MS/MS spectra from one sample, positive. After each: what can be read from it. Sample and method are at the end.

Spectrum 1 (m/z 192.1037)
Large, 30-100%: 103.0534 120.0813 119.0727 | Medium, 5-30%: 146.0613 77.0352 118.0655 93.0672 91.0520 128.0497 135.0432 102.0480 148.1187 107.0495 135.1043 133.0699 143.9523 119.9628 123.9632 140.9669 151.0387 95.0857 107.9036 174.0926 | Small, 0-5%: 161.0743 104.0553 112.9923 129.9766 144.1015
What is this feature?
Ion formula probably C11H14NO2+. This spectrum alone may not be enough to confirm it. RT = 3.9 min.
Assigned peaks: 95.0857 = C7H11+ loss of C4H3NO2; 103.0534 = C8H7+ loss of C3H7NO2; 107.0495 = C7H7O+ loss of C4H7NO; 118.0655 = C8H8N+ loss of C3H6O2; 119.0727 = C8H9N+•; 120.0813 = C8H10N+ loss of C3H4O2; 128.0497 = C9H6N+ loss of C2H8O2; 146.0613 = C9H8NO+ loss of C2H6O; 174.0926 = C11H12NO+ loss of H2O

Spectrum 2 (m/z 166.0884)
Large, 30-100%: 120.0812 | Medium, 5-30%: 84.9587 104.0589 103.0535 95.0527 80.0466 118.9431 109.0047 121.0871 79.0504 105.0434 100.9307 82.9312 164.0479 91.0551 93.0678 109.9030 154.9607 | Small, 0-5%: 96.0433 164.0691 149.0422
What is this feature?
Fragments with one fitting formula: 120.0812 C8H10N+, 91.0551 C7H7+. Possible markers: 120.0812 (phenylalanine immonium). No confident formula. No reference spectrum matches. RT = 1.5 min

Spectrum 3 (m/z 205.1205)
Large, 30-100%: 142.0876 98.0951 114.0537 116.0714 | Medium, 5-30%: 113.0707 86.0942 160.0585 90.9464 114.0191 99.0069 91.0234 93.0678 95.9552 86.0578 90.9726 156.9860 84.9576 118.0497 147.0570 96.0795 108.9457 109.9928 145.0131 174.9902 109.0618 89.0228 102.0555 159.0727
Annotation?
Fragments with one fitting formula: 142.0876 C7H12NO2+, 116.0714 C5H10NO2+, 102.0555 C4H8NO2+. No confident formula. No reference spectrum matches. RT = 1.4 min

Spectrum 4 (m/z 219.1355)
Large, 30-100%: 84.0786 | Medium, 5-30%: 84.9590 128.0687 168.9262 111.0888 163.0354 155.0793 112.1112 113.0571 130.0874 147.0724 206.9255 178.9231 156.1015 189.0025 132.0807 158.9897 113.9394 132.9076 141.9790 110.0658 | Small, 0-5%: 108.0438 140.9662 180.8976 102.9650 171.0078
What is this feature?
Ion formula probably C9H19N2O4+. A better scan would help confirm this. RT = 1.4 min

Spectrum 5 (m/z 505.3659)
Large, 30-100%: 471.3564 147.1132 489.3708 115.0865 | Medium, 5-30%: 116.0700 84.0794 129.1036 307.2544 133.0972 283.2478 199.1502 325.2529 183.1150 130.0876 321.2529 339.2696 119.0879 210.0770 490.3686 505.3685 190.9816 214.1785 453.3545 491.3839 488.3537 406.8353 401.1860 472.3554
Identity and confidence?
Ion formula probably C29H49N2O5+. RT = 3.8 min

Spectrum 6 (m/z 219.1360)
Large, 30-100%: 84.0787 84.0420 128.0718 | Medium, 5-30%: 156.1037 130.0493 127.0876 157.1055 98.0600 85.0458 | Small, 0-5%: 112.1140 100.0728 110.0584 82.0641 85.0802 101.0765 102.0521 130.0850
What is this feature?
Precursor loses C3H9NO2 to 128.0718. Fragments with one fitting formula: 128.0718 C6H10NO2+, 127.0876 C6H11N2O+. No confident formula. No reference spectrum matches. RT = 2.3 min

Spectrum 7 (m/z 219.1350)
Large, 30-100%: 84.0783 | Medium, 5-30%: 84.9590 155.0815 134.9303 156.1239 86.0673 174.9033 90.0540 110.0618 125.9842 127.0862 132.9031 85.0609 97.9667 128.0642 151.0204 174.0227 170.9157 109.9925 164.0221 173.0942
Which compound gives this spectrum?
Composition C9H19N2O4+; not identified further. A better scan would help confirm this. RT = 1.5 min

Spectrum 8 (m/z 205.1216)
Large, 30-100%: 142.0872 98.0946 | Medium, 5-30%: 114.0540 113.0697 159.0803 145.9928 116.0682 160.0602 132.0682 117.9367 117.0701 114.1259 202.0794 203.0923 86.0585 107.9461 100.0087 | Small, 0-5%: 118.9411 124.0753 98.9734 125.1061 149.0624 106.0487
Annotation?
Precursor loses C2H6O to 159.0803. Fragments with one fitting formula: 117.0701 C9H9+. No confident formula. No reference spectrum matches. RT = 1.4 min

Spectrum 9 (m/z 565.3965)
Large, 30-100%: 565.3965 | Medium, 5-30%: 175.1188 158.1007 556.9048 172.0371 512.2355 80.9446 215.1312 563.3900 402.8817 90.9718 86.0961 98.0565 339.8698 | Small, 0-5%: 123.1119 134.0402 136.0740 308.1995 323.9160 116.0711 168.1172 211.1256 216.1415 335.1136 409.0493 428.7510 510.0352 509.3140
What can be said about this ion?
Composition C30H53N4O6+; not identified further. A better scan would help confirm this. RT = 3.4 min

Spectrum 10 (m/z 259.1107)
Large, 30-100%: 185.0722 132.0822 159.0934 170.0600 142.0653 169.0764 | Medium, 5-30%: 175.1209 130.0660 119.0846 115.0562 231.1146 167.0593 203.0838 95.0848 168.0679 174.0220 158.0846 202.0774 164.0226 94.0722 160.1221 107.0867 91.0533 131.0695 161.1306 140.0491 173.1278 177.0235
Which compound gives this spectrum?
Fragments with one fitting formula: 132.0822 C9H10N+, 107.0867 C8H11+. No confident formula. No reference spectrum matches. RT = 3.9 min

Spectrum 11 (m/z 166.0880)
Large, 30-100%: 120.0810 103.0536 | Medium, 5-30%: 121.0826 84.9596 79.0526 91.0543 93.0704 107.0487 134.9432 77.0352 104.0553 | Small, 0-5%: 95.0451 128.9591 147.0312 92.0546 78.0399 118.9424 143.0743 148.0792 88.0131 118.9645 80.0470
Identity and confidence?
Fragments with one fitting formula: 120.0810 C8H10N+, 93.0704 C7H9+, 91.0543 C7H7+. Possible markers: 120.0810 (phenylalanine immonium). No confident formula. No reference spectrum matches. RT = 1.6 min

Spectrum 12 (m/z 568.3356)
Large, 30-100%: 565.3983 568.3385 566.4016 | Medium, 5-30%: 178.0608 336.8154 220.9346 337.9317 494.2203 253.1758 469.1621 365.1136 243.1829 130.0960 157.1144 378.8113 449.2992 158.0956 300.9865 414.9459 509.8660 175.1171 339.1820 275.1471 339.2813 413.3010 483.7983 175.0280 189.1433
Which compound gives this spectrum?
Composition C30H47N3NaO6+; not identified further. A better scan would help confirm this. Some main peaks are unassigned, so the spectrum may be mixed. RT = 3.6 min

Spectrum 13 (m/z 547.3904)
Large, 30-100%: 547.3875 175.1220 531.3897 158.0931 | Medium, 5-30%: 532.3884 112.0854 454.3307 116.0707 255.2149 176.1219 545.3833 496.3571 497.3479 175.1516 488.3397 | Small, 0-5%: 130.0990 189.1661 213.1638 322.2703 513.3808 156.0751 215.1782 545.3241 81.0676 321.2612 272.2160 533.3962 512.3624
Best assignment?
Likely formula C30H50N4O5 ([M+H]+, ion C30H51N4O5+). A better scan would help confirm this. RT = 4.0 min.
Assigned peaks: 116.0707 = C5H10NO2+; 158.0931 = C6H12N3O2+; 213.1638 = C16H21+; 322.2703 = C15H36N3O4+; 488.3397 = C29H46NO5+ loss of CH5N3; 497.3479 = C29H45N4O3+ loss of CH6O2
Ranked candidates for C30H50N4O5 [M+H]+: 7-oxoaspartylolithocholic acid, CC(CCC(=O)NC(CCCNC(=N)N)C(=O)O)C1CCC2C3C(=O)CC4CC(O)CCC4(C)C3CCC12C 0.20; CC(CCC(=O)NC(CCCNC(=N)N)C(=O)O)C1CCC2C3CC(=O)C4CC(O)CCC4(C)C3CCC12C (in silico) 0.03; something else 0.77

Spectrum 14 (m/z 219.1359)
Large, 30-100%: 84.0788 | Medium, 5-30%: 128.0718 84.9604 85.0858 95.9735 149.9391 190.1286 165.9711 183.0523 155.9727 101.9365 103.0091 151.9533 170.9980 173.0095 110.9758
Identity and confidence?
Composition C9H19N2O4+; not identified further. A better scan would help confirm this. RT = 1.4 min

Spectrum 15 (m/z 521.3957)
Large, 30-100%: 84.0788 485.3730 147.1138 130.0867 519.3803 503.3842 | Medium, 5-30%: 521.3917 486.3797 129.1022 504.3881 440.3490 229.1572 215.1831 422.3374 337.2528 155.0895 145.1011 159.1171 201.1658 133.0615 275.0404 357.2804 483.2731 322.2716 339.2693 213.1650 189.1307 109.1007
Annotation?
Likely formula C30H52N2O5 ([M+H]+, ion C30H53N2O5+). Likely class: Steroids and steroid derivatives. RT = 4.0 min.
Assigned peaks: 109.1007 = C8H13+; 129.1022 = C6H13N2O+; 130.0867 = C6H12NO2+; 133.0615 = C4H9N2O3+; 145.1011 = C11H13+; 147.1138 = C6H15N2O2+; 159.1171 = C12H15+; 201.1658 = C15H21+; 213.1650 = C16H21+; 357.2804 = C24H37O2+; 485.3730 = C30H49N2O3+ loss of 2 H2O; 486.3797 = C30H50N2O3+•; 503.3842 = C30H51N2O4+ loss of H2O; 521.3917 = C30H53N2O5+ (precursor)

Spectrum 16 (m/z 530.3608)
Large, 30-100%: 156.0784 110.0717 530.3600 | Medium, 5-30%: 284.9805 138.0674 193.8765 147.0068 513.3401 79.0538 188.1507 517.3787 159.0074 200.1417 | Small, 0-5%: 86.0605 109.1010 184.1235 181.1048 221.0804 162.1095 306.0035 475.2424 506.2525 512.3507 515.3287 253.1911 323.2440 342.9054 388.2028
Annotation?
Tentatively His-CDCA, CC(CCC(=O)NC(Cc1cnc[nH]1)C(=O)O)C1CCC2C3C(O)CC4CC(O)CCC4(C)C3CCC12C or a related isomer (C30H47N3O5, [M+H]+). RT = 3.5 min.
Assigned peaks: 79.0538 = C6H7+; 86.0605 = C4H8NO+; 109.1010 = C8H13+; 110.0717 = C5H8N3+; 138.0674 = C6H8N3O+; 253.1911 = C14H25N2O2+; 512.3507 = C30H46N3O4+ loss of H2O; 530.3600 = C30H48N3O5+ (precursor)
Ranked candidates for C30H47N3O5 [M+H]+: CC(CCC(=O)O)C1CCC2C3C(O)CC4CC(NC(Cc5cnc[nH]5)C(=O)O)CCC4(C)C3CCC12C 0.20; His-CDCA, CC(CCC(=O)NC(Cc1cnc[nH]1)C(=O)O)C1CCC2C3C(O)CC4CC(O)CCC4(C)C3CCC12C 0.07; something else 0.73

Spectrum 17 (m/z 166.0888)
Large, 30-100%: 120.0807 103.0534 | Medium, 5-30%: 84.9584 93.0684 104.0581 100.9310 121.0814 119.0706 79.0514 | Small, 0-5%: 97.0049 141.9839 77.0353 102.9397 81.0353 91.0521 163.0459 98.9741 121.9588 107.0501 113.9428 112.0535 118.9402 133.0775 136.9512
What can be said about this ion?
No confident formula. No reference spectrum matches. RT = 1.6 min

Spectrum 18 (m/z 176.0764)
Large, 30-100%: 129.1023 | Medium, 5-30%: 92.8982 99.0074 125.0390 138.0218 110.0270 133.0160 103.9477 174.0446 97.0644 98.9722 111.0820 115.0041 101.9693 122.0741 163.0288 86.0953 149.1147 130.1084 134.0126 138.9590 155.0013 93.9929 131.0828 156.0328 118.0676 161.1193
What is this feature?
No confident formula. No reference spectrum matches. RT = 3.2 min

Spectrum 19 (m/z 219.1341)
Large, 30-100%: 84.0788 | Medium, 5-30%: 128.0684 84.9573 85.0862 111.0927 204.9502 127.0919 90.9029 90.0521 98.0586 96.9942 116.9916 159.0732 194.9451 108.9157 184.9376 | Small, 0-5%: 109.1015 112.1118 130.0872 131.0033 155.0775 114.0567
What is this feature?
Likely formula C9H18N2O4 ([M+H]+, ion C9H19N2O4+). RT = 1.5 min

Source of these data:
Instrument: maXis
Study design: Synthetic mixtures of conjugated bile acids were made by coupling bile acids with amino acids and analysed by LC-MS/MS to build reference spectra. These standards support reverse metabolomics searches of public data. There are no biological groups to compare.
Run type: standard
Material: synthetic conjugated bile acid mixture (bile acids CA, CDCA, DCA, HDCA, UDCA, muricholic acids with amino acids)
Method: maXis Q-ToF LC-MS/MS
Project: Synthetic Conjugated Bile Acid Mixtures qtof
Keywords: bile acids, synthesis, standards
